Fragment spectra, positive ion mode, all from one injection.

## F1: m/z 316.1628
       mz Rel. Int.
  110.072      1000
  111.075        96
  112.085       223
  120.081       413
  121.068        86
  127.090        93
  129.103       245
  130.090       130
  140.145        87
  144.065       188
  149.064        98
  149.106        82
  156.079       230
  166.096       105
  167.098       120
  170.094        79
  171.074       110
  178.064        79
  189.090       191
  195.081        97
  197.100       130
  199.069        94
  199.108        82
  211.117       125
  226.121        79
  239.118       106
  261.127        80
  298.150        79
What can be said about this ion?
Fragments with one fitting formula: 140.145 C9H18N+, 120.081 C8H10N+. Elutes at 149 s.

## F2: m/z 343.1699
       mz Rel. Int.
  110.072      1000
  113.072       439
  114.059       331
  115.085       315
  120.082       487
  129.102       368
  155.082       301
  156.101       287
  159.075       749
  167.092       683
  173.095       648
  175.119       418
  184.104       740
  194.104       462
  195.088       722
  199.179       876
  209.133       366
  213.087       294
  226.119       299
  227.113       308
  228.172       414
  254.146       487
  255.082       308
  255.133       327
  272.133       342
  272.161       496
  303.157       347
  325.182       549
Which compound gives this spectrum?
Fragments with one fitting formula: 120.082 C8H10N+, 113.072 C5H9N2O+. Elutes at 154 s.

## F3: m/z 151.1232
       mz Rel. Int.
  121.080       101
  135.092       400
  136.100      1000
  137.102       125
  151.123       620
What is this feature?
Tentatively 2-ethyl-3,5,6-trimethylpyrazine, CCc1nc(C)c(C)nc1C (C9H14N2, [M+H]+). This scan alone may not settle the call. (p = 0.52). Elutes at 165 s.
Chance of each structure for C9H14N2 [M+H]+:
2-ethyl-3,5,6-trimethylpyrazine, CCc1nc(C)c(C)nc1C (0.52)
Diethylmethyl pyrazine, CCc1ncc(C)nc1CC (0.06)
something else (0.42)

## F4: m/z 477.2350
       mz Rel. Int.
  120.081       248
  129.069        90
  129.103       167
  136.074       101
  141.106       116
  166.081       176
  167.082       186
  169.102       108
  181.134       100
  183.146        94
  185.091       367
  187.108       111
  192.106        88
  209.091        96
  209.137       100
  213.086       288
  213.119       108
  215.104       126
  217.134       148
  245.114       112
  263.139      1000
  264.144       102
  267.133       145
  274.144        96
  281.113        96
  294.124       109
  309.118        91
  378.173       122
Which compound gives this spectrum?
Best ion formula, uncertain: C23H33N4O7+. This scan alone may not settle the call. (p = 0.79). Elutes at 180 s.

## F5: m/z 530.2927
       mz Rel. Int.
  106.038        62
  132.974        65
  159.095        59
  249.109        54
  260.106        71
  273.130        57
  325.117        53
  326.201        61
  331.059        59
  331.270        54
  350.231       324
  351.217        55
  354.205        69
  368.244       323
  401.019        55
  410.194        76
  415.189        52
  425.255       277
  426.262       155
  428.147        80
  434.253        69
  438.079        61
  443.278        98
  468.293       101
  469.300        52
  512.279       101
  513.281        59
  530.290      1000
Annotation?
Tentative formulas, best first: C33H40NO5+ 0.29. Neutral losses: C6H10O5 to 368.244, C6H12O6 to 350.231. Elutes at 249 s.

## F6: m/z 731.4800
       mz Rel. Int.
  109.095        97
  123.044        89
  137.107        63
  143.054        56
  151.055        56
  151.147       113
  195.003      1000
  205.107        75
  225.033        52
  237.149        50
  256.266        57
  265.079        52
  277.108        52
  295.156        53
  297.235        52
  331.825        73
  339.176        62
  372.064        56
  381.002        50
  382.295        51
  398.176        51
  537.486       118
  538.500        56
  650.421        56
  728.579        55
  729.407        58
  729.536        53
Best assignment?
Best ion formula, uncertain: C37H73NaO10P+. Elutes at 571 s.

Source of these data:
Species: Bacillus subtilis
Instrument: maXis
Genotype: morphotype T
Strain: EA-CB0015
Study: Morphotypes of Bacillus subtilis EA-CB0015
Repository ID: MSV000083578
